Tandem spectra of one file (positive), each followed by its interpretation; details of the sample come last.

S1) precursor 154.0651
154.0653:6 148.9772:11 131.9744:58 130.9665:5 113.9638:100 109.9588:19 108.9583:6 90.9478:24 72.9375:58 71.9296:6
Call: Best ion formula, uncertain: C11H8N+. Possibly formed in the source. Some main peaks are unassigned, so the spectrum may be mixed. Retention 148 s.

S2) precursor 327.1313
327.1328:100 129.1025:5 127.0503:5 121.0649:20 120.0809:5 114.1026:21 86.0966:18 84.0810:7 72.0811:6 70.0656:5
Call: Best ion formula, uncertain: C16H20N2NaO4+. Another ion of the same compound would help confirm this. Retention 158 s.
Annotated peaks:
70.0656: C4H8N+
72.0811: C4H10N+
84.0810: C5H10N+
86.0966: C5H12N+
120.0809: C8H10N+
121.0649: C8H9O+
127.0503: C5H7N2O2+
129.1025: C6H13N2O+
327.1328: C16H20N2NaO4+ (precursor)

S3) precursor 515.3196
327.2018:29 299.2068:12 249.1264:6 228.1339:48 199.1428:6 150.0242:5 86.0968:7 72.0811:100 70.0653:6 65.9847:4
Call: Ion C23H43N6O7+, likely [M+H]+ of C23H42N6O7; structure open. Likely class: Carboxylic acids and derivatives. Retention 140 s.
Annotated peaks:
70.0653: C4H8N+
72.0811: C4H10N+
86.0968: C5H12N+
228.1339: C10H18N3O3+
299.2068: C14H27N4O3+
327.2018: C15H27N4O4+
Possible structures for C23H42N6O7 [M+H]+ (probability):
0.13 CC(NC(=O)C(NC(=O)C(C)NC(=O)CNC(=O)C(NC(=O)C(N)C(C)C)C(C)C)C(C)C)C(=O)O (in silico)
0.87 other

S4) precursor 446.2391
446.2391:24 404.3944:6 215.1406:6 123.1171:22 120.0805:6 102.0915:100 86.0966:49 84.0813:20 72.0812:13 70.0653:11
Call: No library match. Candidate ion formulas, none certain: C21H36NO9+, score 0.75; C22H40NO4S2+, score 0.10. By mass alone: 123.1171 C9H15+, 120.0805 C8H10N+, 86.0966 C5H12N+, 84.0813 C5H10N+, 72.0812 C4H10N+, 70.0653 C4H8N+. Retention 156 s.

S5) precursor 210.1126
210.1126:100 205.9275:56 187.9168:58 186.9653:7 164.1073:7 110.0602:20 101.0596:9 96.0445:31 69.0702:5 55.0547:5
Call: Ion formula C11H16NO3+; adduct and structure open. This scan alone may not settle the call. Retention 83 s.

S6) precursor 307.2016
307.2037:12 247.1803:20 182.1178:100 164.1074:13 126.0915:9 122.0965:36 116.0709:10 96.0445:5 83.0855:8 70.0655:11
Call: Best ion formula, uncertain: C17H27N2O3+. Retention 132 s.
Annotated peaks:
70.0655: C4H8N+
83.0855: C6H11+
96.0445: C5H6NO+
116.0709: C5H10NO2+
122.0965: C8H12N+
126.0915: C7H12NO+
164.1074: C10H14NO+
182.1178: C10H16NO2+
247.1803: C15H23N2O+ loss of C2H4O2
307.2037: C17H27N2O3+ (precursor)

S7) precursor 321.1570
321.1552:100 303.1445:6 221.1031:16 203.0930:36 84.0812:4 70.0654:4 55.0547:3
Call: Ion C15H21N4O4+, likely [M+H]+ of C15H20N4O4; structure open. Retention 129 s.
Annotated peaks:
55.0547: C4H7+
70.0654: C4H8N+
84.0812: C5H10N+
203.0930: C10H11N4O+
221.1031: C10H13N4O2+
303.1445: C15H19N4O3+ loss of H2O
321.1552: C15H21N4O4+ (precursor)

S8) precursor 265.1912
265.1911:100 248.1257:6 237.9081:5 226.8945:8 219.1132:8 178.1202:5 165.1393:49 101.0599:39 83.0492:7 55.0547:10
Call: Best ion formula, uncertain: C15H25N2O2+. Retention 158 s.
Annotated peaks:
55.0547: C4H7+
83.0492: C5H7O+
101.0599: C5H9O2+
165.1393: C10H17N2+
265.1911: C15H25N2O2+ (precursor)

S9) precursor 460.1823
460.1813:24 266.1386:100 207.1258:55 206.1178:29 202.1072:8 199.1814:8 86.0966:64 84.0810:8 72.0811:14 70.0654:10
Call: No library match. Candidate ion formulas, none certain: C20H30NO11+, score 0.64. If C20H30NO11+: fragment formulas: 266.1386 C14H20NO4+, 206.1178 C12H16NO2+, 202.1072 C9H16NO4+. Retention 142 s.

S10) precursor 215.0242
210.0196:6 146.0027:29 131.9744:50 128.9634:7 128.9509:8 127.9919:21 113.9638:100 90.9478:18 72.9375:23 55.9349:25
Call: Reads as inorganic or metal-containing ion. Retention 147 s.

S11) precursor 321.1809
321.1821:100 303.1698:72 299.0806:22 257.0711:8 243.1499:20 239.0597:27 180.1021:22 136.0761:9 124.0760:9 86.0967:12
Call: Best ion formula, uncertain: C17H25N2O4+. Retention 163 s.
Annotated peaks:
86.0967: C5H12N+
124.0760: C7H10NO+
136.0761: C8H10NO+
180.1021: C10H14NO2+
243.1499: C15H19N2O+ loss of C2H6O3
303.1698: C17H23N2O3+ loss of H2O
321.1821: C17H25N2O4+ (precursor)

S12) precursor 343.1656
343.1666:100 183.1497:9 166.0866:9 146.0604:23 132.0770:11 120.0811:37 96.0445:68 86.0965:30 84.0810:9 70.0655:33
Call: Ion C19H23N2O4+, likely [M+H]+ of C19H22N2O4; structure open. Likely class: Carboxylic acids and derivatives. Retention 163 s.
Annotated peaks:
70.0655: C4H8N+
84.0810: C5H10N+
86.0965: C5H12N+
96.0445: C5H6NO+
120.0811: C8H10N+
146.0604: C9H8NO+
166.0866: C9H12NO2+
343.1666: C19H23N2O4+ (precursor)

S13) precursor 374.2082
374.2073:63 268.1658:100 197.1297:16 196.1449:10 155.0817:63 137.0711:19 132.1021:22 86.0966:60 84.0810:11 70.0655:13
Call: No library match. Candidate ion formulas, none certain: C20H28N3O4+, score 0.49. By mass alone: 86.0966 C5H12N+, 84.0810 C5H10N+, 70.0655 C4H8N+. Retention 162 s.

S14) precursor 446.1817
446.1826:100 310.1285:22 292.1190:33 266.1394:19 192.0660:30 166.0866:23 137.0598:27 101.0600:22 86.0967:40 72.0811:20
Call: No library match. Candidate ion formulas, none certain: C23H28NO8+, score 0.59. If C23H28NO8+: main product ions: 310.1285 C15H20NO6+, 292.1190 C15H18NO5+, 266.1394 C14H20NO4+, 192.0660 C10H10NO3+, 166.0866 C9H12NO2+, 137.0598 C8H9O2+, 101.0600 C5H9O2+. Retention 162 s.

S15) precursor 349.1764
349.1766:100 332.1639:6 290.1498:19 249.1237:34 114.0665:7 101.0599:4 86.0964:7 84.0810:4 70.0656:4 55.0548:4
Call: Best ion formula, uncertain: C18H25N2O5+. The call may need more than this one scan. Retention 157 s.
Annotated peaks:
55.0548: C4H7+
70.0656: C4H8N+
84.0810: C5H10N+
86.0964: C5H12N+
101.0599: C5H9O2+
249.1237: C13H17N2O3+
349.1766: C18H25N2O5+ (precursor)

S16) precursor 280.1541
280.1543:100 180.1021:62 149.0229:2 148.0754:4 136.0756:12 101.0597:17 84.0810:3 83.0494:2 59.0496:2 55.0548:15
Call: Best ion formula, uncertain: C15H22NO4+. Retention 129 s.
Annotated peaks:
55.0548: C4H7+
84.0810: C5H10N+
101.0597: C5H9O2+
136.0756: C8H10NO+
148.0754: C9H10NO+
180.1021: C10H14NO2+
280.1543: C15H22NO4+ (precursor)

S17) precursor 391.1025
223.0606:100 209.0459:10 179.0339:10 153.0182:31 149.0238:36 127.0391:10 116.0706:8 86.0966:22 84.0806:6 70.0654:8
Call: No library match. Formula: undetermined. By mass alone: 116.0706 C5H10NO2+, 86.0966 C5H12N+, 84.0806 C5H10N+, 70.0654 C4H8N+. Retention 136 s.

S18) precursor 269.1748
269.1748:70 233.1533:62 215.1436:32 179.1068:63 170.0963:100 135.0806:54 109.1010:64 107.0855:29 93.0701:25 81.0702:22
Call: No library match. Formula: undetermined. Mass differences fit 2 H2O to 233.1533, 3 H2O to 215.1436. By mass alone: 170.0963 C12H12N+, 109.1010 C8H13+, 107.0855 C8H11+, 93.0701 C7H9+, 81.0702 C6H9+. Retention 166 s.

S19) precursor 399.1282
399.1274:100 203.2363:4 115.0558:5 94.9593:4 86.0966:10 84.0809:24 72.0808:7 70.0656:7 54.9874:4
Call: Likely Riboflavin, Cc1cc2nc3c(=O)[nH]c(=O)nc-3n(CC(O)C(O)C(O)CO)c2cc1C or a close isomer (C17H20N4O6, [M+Na]+). Another ion of the same compound would help confirm this. Retention 148 s.
Annotated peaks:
70.0656: C4H8N+
72.0808: C4H10N+
84.0809: C5H10N+
86.0966: C5H12N+
399.1274: C17H20N4NaO6+ (precursor)

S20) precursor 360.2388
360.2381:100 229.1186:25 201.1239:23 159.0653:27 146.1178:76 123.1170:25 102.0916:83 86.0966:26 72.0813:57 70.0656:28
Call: Ion C18H34NO6+, likely [M+H]+ of C18H33NO6; structure open. This scan alone may not settle the call. Retention 146 s.
Annotated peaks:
70.0656: C4H8N+
72.0813: C4H10N+
86.0966: C5H12N+
102.0916: C5H12NO+
123.1170: C9H15+
146.1178: C7H16NO2+
159.0653: C7H11O4+
360.2381: C18H34NO6+ (precursor)

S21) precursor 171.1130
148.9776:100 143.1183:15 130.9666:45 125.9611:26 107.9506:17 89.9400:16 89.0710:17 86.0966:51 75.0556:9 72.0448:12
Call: Best ion formula, uncertain: C8H15N2O2+. The call may need more than this one scan. Some main peaks are unassigned, so the spectrum may be mixed. Retention 161 s.

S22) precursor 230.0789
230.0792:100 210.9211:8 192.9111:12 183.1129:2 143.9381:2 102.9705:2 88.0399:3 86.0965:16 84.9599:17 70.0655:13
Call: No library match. Formula: undetermined. By mass alone: 88.0399 C3H6NO2+, 86.0965 C5H12N+, 70.0655 C4H8N+. Retention 164 s.

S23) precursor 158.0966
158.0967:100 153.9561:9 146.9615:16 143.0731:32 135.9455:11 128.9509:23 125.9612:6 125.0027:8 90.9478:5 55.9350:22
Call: Ion formula C11H12N+; adduct and structure open. Possibly formed in the source. Retention 135 s.

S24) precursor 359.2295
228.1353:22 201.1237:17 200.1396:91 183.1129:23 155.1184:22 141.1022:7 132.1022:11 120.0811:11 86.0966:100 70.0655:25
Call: [M+H]+ of C16H30N4O5; a weak lead is Asn-Leu-Ile, CCC(C)C(NC(=O)C(CC(C)C)NC(=O)C(N)CC(N)=O)C(=O)O or something close to it. Likely class: Polypeptides. Retention 158 s.
Annotated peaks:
70.0655: C4H8N+
86.0966: C5H12N+
120.0811: C8H10N+
132.1022: C6H14NO2+
141.1022: C7H13N2O+
155.1184: C8H15N2O+
183.1129: C9H15N2O2+
200.1396: C9H18N3O2+
201.1237: C9H17N2O3+
228.1353: C10H18N3O3+

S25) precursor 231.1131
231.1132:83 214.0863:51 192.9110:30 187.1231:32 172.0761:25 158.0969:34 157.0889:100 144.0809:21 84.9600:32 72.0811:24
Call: Likely Tetrahydroharman-3-carboxylic acid, CC1NC(C(=O)O)Cc2c1[nH]c1ccccc21 (C13H14N2O2, [M+H]+). Retention 127 s.
Annotated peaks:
72.0811: C4H10N+
144.0809: C10H10N+ loss of C3H5NO2
157.0889: C11H11N+•
158.0969: C11H12N+ loss of C2H3NO2
172.0761: C11H10NO+ loss of C2H5NO
187.1231: C12H15N2+ loss of CO2
214.0863: C13H12NO2+ loss of NH3
231.1132: C13H15N2O2+ (precursor)
Possible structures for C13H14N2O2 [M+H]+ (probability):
0.79 Tetrahydroharman-3-carboxylic acid, CC1NC(C(=O)O)Cc2c1[nH]c1ccccc21
0.04 CC1c2c([nH]c3ccccc23)CNC1C(=O)O
0.17 other

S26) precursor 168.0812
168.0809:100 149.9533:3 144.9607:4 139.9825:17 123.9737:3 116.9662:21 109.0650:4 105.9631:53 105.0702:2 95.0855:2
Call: Ion formula C12H10N+; adduct and structure open. Possibly formed in the source. Retention 134 s.

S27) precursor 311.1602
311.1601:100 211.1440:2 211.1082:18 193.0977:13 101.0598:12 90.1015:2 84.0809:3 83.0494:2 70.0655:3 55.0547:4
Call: Best ion formula, uncertain: C15H23N2O5+. Retention 134 s.
Annotated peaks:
55.0547: C4H7+
70.0655: C4H8N+
83.0494: C5H7O+
84.0809: C5H10N+
101.0598: C5H9O2+
193.0977: C10H13N2O2+
211.1082: C10H15N2O3+
211.1440: C11H19N2O2+
311.1601: C15H23N2O5+ (precursor)
Possible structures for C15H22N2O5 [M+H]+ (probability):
0.31 5-[[3-(4-carboxybutoxy)-2-pyridinyl]amino]pentanoic acid, O=C(O)CCCCNc1ncccc1OCCCCC(=O)O
0.03 O=C(O)CCCCN(CCCCC(=O)O)c1ncccc1O (in silico)
0.66 other

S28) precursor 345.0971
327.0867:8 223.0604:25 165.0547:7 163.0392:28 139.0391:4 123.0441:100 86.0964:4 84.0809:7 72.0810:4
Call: Ion C18H17O7+, likely [M+H]+ of C18H16O7; structure open. Retention 139 s.
Annotated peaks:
123.0441: C7H7O2+
163.0392: C9H7O3+
165.0547: C9H9O3+
223.0604: C11H11O5+
327.0867: C18H15O6+ loss of H2O

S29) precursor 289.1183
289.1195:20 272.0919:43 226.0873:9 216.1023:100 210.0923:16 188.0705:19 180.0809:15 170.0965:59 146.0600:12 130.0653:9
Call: Tentatively O=C(O)CCC1NC(C(=O)O)Cc2c1[nH]c1ccccc21 (C15H16N2O4, [M+H]+). Likely class: Harmala alkaloids. Retention 138 s.
Annotated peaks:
130.0653: C9H8N+
146.0600: C9H8NO+
170.0965: C12H12N+
180.0809: C13H10N+
188.0705: C11H10NO2+
210.0923: C14H12NO+ loss of CH5NO3
216.1023: C13H14NO2+ loss of C2H3NO2
226.0873: C14H12NO2+ loss of CH5NO2
272.0919: C15H14NO4+ loss of NH3
289.1195: C15H17N2O4+ (precursor)
Possible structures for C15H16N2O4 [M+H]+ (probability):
0.59 O=C(O)CCC1NC(C(=O)O)Cc2c1[nH]c1ccccc21
0.04 O=C(O)CCC1(C(=O)O)NCCc2c1[nH]c1ccccc21
0.37 other

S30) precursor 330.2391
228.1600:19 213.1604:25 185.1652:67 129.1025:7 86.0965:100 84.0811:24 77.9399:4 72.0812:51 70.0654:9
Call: Ion C16H32N3O4+, likely [M+H]+ of C16H31N3O4; structure open. Retention 138 s.
Annotated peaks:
70.0654: C4H8N+
72.0812: C4H10N+
84.0811: C5H10N+
86.0965: C5H12N+
129.1025: C6H13N2O+
185.1652: C10H21N2O+
213.1604: C11H21N2O2+
228.1600: C12H22NO3+
Possible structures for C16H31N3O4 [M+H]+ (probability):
0.11 Leu-Val-Val, CC(C)CC(N)C(=O)NC(C(=O)NC(C(=O)O)C(C)C)C(C)C
0.05 Ile-Val-Val, CCC(C)C(N)C(=O)NC(C(=O)NC(C(=O)O)C(C)C)C(C)C
0.05 Val-Ile-Val, CCC(C)C(NC(=O)C(N)C(C)C)C(=O)NC(C(=O)O)C(C)C
0.03 Val-Leu-Val, CC(C)CC(NC(=O)C(N)C(C)C)C(=O)NC(C(=O)O)C(C)C
0.76 other

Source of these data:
Sample origin: Homo sapiens
Instrument: Q Exactive
Preparation in this study: Swabs extracted with 100% water, 50% or 90% ethanol, or 50% or 90% methanol; C18 reversed-phase UHPLC, Q Exactive, positive mode LC-MS/MS.
Material: feces
Method: C18 RP-UHPLC Q Exactive positive
Data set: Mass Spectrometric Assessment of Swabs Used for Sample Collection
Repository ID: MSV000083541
